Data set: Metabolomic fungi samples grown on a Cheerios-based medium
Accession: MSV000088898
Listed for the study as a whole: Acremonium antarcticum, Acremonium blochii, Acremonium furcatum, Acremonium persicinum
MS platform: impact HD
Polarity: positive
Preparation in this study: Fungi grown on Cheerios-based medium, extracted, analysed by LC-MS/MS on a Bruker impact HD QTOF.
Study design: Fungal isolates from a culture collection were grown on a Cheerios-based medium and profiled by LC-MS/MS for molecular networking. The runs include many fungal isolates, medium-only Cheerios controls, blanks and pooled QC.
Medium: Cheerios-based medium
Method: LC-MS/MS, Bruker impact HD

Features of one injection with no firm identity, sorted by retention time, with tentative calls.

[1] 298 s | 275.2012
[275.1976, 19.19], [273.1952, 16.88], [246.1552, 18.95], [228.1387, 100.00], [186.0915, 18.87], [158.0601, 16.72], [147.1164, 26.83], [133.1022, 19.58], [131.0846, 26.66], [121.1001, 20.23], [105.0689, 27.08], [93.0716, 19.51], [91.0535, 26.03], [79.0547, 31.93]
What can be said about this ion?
The ion is C18H27O2+.

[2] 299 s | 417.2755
[417.2759, 100.00] "C24H37N2O4+ (precursor)", [372.2731, 2.44], [371.2706, 10.82] "C23H35N2O2+", [274.2169, 2.54] "C18H28NO+", [274.1801, 1.45] "C17H24NO2+", [272.2024, 2.52] "C18H26NO+", [257.1713, 2.12], [256.1708, 10.20] "C17H22NO+", [246.2197, 1.14], [244.1694, 3.14] "C16H22NO+", [216.1755, 1.80] "C15H22N+", [189.1630, 1.04], [176.1077, 1.16] "C11H14NO+", [133.1012, 1.27] "C10H13+"
Which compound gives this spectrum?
Best ion formula, uncertain: C24H37N2O4+. Confidence 0.80.

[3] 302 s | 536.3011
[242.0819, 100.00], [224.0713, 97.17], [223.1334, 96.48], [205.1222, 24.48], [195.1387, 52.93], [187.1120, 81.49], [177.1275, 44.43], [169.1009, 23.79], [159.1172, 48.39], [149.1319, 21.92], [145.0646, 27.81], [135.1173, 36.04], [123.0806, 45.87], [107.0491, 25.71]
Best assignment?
Tentative formulas, best first: C32H42NO6+ (score 0.74, explains 96%). Assuming C32H42NO6+: fragment formulas: 242.0819 C14H12NO3+, 224.0713 C14H10NO2+, 223.1334 C13H19O3+, 205.1222 C13H17O2+, 195.1387 C12H19O2+, 187.1120 C13H15O+, 177.1275 C12H17O+, 169.1009 C13H13+, 159.1172 C12H15+, 149.1319 C11H17+, 145.0646 C10H9O+, 135.1173 C10H15+, 107.0491 C7H7O+.

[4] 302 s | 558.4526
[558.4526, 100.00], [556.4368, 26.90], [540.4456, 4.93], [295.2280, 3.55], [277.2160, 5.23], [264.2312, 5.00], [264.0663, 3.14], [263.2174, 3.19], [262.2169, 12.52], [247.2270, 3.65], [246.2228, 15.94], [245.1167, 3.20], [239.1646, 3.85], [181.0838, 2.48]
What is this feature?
Best ion formula, uncertain: C35H60NO4+.

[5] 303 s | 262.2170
[262.2160, 40.33] "C17H28NO+ (precursor)", [221.2066, 17.91], [220.2068, 100.00] "C15H26N+", [191.1808, 6.60], [161.1349, 5.67], [147.1174, 8.27] "C11H15+", [135.1143, 4.73], [133.0962, 7.16], [123.0798, 4.35], [121.1010, 13.68] "C9H13+", [119.0869, 8.40], [107.0861, 8.91] "C8H11+", [95.0854, 4.64] "C7H11+", [79.0555, 4.18]
Which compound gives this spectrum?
Best ion formula, uncertain: C17H28NO+. Confidence 0.78.

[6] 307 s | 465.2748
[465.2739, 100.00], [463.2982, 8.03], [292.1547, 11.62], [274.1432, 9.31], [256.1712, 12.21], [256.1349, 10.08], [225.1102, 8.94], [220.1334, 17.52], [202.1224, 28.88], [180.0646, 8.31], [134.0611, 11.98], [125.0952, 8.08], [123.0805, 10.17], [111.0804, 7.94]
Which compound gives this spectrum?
Unknown.

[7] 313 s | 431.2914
[431.2918, 47.31] "C25H39N2O4+ (precursor)", [429.3023, 28.00], [411.2894, 10.64], [353.2501, 23.72], [271.2052, 15.04] "C19H27O+", [270.1943, 26.54], [269.1911, 100.00] "C19H25O+", [253.1953, 10.31] "C19H25+", [251.1803, 10.28] "C19H23+", [173.1328, 50.15] "C13H17+", [161.1328, 11.66] "C12H17+", [145.1017, 17.43] "C11H13+", [109.0648, 14.66] "C7H9O+", [97.0652, 26.54] "C6H9O+"
Which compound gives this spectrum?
Best ion formula, uncertain: C25H39N2O4+. Confidence 0.55.

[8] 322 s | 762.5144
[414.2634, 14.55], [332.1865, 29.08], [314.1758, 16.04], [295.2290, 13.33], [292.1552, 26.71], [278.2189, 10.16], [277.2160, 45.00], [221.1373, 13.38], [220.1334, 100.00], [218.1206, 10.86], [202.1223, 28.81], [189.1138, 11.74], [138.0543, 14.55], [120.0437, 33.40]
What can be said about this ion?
Unassigned.

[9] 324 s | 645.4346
[645.4340, 100.00] "C36H62NaO8+ (precursor)", [643.4178, 37.33], [351.2139, 10.62] "C18H32NaO5+", [335.2211, 43.31], [333.2056, 27.37], [329.1592, 15.21], [325.1598, 9.37], [297.2530, 8.36], [221.1116, 10.86], [209.0805, 17.09] "C11H13O4+", [181.0868, 9.47] "C10H13O3+", [137.0571, 15.65] "C6H10NaO2+", [123.0814, 11.49], [123.0420, 13.23]
What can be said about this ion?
Best ion formula, uncertain: C36H62NaO8+. Confidence 0.84.

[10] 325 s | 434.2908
[279.1418, 7.57], [278.1395, 51.32] "C15H20NO4+", [262.1807, 15.98] "C16H24NO2+", [260.1292, 26.37] "C15H18NO3+", [244.1703, 33.42] "C16H22NO+", [243.1214, 18.69], [242.1181, 100.00], [224.1078, 7.39] "C15H14NO+", [214.1236, 19.69] "C14H16NO+", [164.0344, 11.13] "C8H6NO3+", [158.0601, 21.35] "C10H8NO+", [148.0395, 5.62] "C8H6NO2+", [146.0241, 18.44], [120.0442, 15.93] "C7H6NO+"
Which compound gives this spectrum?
Best ion formula, uncertain: C25H40NO5+. A better scan would help confirm this. Confidence 0.90.

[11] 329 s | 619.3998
[601.3899, 24.69] "C39H53O5+", [540.0047, 19.23], [314.2201, 25.71], [313.2166, 100.00] "C21H29O2+", [307.1938, 30.00], [295.2069, 12.05] "C21H27O+", [289.1802, 45.68] "C18H25O3+", [271.1702, 12.55] "C18H23O2+", [233.1551, 13.67], [223.1331, 30.08] "C13H19O3+", [195.1401, 12.85], [187.1122, 28.86] "C13H15O+", [135.1172, 13.17] "C10H15+", [107.0497, 25.20] "C7H7O+"
Which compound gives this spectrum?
Best ion formula, uncertain: C39H55O6+. Confidence 0.83.

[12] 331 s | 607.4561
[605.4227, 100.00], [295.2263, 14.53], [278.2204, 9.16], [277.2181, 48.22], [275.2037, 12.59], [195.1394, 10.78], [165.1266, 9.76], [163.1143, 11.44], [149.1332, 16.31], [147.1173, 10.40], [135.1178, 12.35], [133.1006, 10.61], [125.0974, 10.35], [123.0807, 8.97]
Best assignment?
Fragments with one fitting formula: 149.1332 C11H17+, 147.1173 C11H15+, 135.1178 C10H15+.

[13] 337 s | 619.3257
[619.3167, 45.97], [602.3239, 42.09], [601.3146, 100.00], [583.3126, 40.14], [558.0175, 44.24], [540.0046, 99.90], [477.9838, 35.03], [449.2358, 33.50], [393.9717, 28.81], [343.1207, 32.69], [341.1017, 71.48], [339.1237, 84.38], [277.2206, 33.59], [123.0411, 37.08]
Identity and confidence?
Losses from the precursor: H2O to 601.3146.

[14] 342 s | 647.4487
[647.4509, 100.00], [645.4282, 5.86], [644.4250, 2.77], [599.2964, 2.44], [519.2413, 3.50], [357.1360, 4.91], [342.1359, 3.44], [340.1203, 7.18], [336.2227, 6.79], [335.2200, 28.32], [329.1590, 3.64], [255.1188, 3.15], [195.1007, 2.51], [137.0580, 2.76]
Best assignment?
Best ion formula, uncertain: C36H64NaO8+. A better scan would help confirm this.

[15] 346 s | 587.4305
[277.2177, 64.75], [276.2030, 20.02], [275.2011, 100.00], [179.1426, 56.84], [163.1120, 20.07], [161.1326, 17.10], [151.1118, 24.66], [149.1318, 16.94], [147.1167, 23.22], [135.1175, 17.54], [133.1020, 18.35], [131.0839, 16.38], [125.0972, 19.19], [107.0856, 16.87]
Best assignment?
Fragments with one fitting formula: 163.1120 C11H15O+, 161.1326 C12H17+, 147.1167 C11H15+, 135.1175 C10H15+, 133.1020 C10H13+, 107.0856 C8H11+.

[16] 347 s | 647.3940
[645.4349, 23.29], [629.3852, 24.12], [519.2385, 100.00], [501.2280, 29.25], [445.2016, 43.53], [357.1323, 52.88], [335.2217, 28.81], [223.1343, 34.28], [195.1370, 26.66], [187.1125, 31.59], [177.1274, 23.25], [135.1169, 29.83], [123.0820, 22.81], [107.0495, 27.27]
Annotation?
Losses from the precursor: H2O to 629.3852. Fragments with one fitting formula: 135.1169 C10H15+, 107.0495 C7H7O+.

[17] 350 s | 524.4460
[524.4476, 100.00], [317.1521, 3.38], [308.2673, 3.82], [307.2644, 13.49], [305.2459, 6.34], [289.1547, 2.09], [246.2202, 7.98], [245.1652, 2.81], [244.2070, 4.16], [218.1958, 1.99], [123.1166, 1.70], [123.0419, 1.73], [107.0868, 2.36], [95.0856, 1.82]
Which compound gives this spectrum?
Fragments with one fitting formula: 123.1166 C9H15+, 95.0856 C7H11+.

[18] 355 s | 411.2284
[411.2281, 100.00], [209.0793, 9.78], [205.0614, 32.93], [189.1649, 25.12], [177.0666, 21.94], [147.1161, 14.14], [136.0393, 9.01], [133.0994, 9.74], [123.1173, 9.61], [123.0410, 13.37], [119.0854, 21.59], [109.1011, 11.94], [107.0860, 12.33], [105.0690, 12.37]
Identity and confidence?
Fragments with one fitting formula: 123.1173 C9H15+, 119.0854 C9H11+, 109.1011 C8H13+, 107.0860 C8H11+.

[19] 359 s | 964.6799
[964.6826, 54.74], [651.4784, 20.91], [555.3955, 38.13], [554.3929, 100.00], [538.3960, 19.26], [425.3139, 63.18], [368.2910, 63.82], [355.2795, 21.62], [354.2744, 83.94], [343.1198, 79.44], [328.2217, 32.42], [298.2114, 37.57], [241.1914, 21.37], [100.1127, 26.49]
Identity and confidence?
Fragments with one fitting formula: 100.1127 C6H14N+.

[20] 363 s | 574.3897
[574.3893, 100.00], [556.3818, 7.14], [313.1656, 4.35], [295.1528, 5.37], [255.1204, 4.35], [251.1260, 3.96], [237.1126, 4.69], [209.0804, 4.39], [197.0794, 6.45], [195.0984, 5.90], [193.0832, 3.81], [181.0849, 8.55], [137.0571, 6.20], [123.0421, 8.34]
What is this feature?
Unknown.

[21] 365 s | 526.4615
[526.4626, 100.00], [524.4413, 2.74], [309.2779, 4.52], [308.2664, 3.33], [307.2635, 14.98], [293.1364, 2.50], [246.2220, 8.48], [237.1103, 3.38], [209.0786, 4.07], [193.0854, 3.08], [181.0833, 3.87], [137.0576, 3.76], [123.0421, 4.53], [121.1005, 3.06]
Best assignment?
Unknown.

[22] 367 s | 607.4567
[605.4242, 22.88], [317.2105, 36.33] "C20H29O3+", [295.2265, 29.88] "C18H31O3+", [278.2223, 21.98], [277.2169, 100.00] "C18H29O2+", [249.2228, 13.15] "C17H29O+", [237.1092, 13.05], [179.1435, 32.30] "C12H19O+", [161.1332, 18.91] "C12H17+", [151.1111, 14.84] "C10H15O+", [137.0965, 12.66] "C9H13O+", [137.0571, 13.31], [135.1161, 22.49] "C10H15+", [123.0428, 15.69]
Best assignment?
C36H63O7+; most likely C36H62O7 as [M+H]+. No structure assigned. Likely class: Fatty Acyls. This ion alone may not settle the call. Confidence 0.80.

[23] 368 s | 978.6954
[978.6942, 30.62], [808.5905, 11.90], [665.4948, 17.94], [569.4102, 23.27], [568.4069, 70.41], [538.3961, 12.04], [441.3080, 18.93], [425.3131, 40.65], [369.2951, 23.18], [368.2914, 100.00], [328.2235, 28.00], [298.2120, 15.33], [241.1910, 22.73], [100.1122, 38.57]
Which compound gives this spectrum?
Fragments with one fitting formula: 100.1122 C6H14N+.

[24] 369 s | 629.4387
[629.4386, 100.00] "C36H62NaO7+ (precursor)", [627.4191, 7.02], [341.1045, 5.34], [336.2232, 5.66], [335.2201, 27.05] "C18H32NaO4+", [329.1597, 6.18] "C16H25O7+", [320.2243, 5.65], [318.2151, 6.90], [317.2080, 48.61] "C18H30NaO3+", [255.1189, 5.36], [253.1051, 4.90] "C11H18NaO5+", [237.1097, 4.78] "C11H18NaO4+", [137.0565, 5.92], [123.0428, 8.65]
What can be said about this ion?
C36H62NaO7+; most likely C36H62O7 as [M+Na]+. No structure assigned. Likely class: Fatty Acyls. A better scan would help confirm this. Confidence 0.80.

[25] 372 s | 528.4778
[528.4778, 100.00] "C35H62NO2+ (precursor)", [526.4640, 1.59], [352.3191, 0.64], [311.2867, 0.62], [310.2817, 6.65], [309.2791, 31.96] "C20H37O2+", [264.2314, 2.21] "C17H30NO+", [247.2245, 2.63], [246.2222, 12.48] "C17H28N+", [220.2065, 2.54] "C15H26N+", [181.0837, 0.54], [135.1163, 0.82], [121.1010, 0.78], [107.0858, 0.67]
Identity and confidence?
C35H62NO2+; most likely C35H61NO2 as [M+H]+. No structure assigned. Confidence 0.80.
Chance of each structure for C35H61NO2 [M+H]+: C=C1C2CN(CCOC(=O)CCCCCCCC=CCCCCCCCC)CC3C2C(C(C)C)CCC13C (in silico) (12%); something else (88%)

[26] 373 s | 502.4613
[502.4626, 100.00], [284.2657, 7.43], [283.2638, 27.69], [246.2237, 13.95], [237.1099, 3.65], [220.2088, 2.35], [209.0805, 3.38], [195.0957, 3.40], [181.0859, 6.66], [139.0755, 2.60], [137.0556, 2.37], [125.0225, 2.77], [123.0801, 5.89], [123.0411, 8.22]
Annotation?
Unassigned.

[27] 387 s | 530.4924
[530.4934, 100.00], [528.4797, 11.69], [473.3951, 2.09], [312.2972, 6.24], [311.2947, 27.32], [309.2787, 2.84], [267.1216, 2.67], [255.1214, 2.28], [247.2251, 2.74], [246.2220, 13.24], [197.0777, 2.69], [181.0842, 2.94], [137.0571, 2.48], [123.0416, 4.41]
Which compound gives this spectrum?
Tentative formulas, best first: C35H64NO2+ (score 0.17, explains 36%).

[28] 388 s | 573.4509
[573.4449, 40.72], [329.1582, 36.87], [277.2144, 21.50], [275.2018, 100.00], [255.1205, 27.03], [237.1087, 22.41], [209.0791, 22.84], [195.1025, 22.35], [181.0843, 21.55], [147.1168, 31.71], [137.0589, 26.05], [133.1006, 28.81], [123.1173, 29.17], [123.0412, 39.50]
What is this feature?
Best ion formula, uncertain: C36H61O5+.

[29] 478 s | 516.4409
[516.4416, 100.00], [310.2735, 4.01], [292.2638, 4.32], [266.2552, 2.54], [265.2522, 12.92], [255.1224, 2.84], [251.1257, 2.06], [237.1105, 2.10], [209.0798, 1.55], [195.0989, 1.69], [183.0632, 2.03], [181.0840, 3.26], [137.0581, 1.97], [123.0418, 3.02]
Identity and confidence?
No annotation.

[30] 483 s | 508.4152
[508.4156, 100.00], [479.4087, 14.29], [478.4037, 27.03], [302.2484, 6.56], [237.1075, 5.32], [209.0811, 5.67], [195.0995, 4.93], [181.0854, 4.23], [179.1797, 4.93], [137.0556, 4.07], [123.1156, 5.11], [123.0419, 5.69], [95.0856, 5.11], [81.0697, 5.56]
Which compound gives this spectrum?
Losses from the precursor: CH2O to 478.4037. Fragments with one fitting formula: 95.0856 C7H11+, 81.0697 C6H9+.

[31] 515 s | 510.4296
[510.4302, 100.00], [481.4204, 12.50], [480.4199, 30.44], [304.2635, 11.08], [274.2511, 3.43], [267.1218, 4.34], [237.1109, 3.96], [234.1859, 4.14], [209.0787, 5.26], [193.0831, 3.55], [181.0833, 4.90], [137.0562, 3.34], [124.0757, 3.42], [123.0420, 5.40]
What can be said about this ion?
Losses from the precursor: CH2O to 480.4199.
